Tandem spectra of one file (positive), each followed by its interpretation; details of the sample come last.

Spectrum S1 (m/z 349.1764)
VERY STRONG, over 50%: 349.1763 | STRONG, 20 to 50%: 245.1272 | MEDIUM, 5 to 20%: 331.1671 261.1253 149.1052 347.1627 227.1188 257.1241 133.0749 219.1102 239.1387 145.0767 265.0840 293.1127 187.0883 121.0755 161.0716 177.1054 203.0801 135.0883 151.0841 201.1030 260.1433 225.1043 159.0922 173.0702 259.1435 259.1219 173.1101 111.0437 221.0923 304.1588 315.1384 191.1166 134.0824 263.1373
Mass differences fit H2O to 331.1671, C4H8 to 293.1127. Low-mass fragments fit 121.0755 C7H9N2+. RT = 3.5 min

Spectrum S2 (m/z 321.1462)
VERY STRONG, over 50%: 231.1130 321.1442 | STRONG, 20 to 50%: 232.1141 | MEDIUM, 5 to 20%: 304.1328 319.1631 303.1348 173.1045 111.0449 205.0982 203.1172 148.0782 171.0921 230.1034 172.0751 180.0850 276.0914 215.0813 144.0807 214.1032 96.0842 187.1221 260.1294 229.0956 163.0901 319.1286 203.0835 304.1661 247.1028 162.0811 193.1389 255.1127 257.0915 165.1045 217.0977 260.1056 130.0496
Candidate ion formulas, none certain: C13H25N2O5S+ 0.18. Mass differences fit H2O to 303.1348. Low-mass fragments fit 144.0807 C10H10N+, 130.0496 C5H8NO3+, 111.0449 C6H7O2+. RT = 3.5 min

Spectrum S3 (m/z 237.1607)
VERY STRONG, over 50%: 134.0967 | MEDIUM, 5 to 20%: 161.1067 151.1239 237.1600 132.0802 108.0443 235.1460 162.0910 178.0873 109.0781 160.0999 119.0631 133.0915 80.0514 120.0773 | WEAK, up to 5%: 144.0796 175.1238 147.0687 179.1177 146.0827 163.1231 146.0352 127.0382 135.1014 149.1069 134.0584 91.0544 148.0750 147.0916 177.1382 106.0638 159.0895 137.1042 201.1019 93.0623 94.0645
Candidate ion formulas, none certain: C13H21N2O2+ 0.19. Low-mass fragments fit 161.1067 C10H13N2+, 151.1239 C9H15N2+, 134.0967 C9H12N+. RT = 3.6 min

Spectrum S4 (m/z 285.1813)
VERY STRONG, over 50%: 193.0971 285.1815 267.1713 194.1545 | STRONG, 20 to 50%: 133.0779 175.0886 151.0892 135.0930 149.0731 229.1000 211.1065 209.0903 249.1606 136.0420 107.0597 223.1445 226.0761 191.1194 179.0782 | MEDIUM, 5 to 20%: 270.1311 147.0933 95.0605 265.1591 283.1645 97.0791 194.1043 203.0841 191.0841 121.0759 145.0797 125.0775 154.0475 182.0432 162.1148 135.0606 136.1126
Ion formula probably C14H25N2O4+. RT = 3.6 min

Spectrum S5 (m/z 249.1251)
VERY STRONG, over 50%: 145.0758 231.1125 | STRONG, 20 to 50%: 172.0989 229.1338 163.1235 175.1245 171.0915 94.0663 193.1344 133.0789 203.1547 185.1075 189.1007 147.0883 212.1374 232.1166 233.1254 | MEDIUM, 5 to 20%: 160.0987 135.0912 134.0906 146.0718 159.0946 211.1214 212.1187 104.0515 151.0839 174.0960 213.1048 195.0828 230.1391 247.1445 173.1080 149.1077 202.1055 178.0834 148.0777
Ion formula probably C13H17N2O3+. This scan alone may not settle the call. Estimated probability 0.74. RT = 3.6 min.
Possible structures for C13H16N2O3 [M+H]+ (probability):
- (4-methyl-3-oxo-1-phenylpyrazolidin-4-yl)methyl acetate, CC(=O)OCC1(C)CN(c2ccccc2)NC1=O 12%
- not listed 88%

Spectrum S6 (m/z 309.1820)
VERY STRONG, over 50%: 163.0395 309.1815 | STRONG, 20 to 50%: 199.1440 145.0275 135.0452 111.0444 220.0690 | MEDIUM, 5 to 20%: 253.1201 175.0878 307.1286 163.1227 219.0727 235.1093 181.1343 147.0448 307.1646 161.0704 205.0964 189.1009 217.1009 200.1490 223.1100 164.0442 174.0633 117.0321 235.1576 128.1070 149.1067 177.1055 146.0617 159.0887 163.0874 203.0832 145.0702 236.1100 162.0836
Candidate ion formulas, none certain: C16H25N2O4+ 0.11. Mass differences fit C4H8 to 253.1201, C6H10O4 to 163.1227. Low-mass fragments fit 163.1227 C10H15N2+. RT = 3.6 min

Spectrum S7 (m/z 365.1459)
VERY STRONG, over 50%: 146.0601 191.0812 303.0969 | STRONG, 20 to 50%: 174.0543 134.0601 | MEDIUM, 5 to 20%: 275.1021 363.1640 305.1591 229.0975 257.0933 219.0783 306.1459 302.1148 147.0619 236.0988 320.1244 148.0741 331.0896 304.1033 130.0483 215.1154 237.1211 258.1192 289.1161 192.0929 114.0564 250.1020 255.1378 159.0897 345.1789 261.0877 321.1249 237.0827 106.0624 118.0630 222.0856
Ion formula probably C16H21N4O6+. Estimated probability 0.57. RT = 3.5 min.
Possible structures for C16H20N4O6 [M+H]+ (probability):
- NC(=O)C(CCC(=O)O)NC(=O)C(CC(=O)c1ccccc1N)NC=O (in silico) 10%
- not listed 90%

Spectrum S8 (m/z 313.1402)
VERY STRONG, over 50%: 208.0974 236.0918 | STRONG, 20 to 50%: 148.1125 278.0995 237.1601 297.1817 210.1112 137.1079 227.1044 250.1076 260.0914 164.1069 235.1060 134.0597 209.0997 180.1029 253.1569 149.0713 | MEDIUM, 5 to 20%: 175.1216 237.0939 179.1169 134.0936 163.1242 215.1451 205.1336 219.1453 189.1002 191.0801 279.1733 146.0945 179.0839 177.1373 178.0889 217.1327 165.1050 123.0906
Candidate ion formulas, none certain: C14H21N2O6+ 0.09. Mass differences fit C6H8O6 to 137.1079. Low-mass fragments fit 148.1125 C10H14N+, 137.1079 C8H13N2+. RT = 3.5 min

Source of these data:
Sample origin: Solanum tuberosum
MS platform: maXis Impact
Material: potato tuber
Strain: All Red
Treatment: Chips
Method: C18 reversed-phase, positive polarity, maXis Impact
Flesh color: Red
Data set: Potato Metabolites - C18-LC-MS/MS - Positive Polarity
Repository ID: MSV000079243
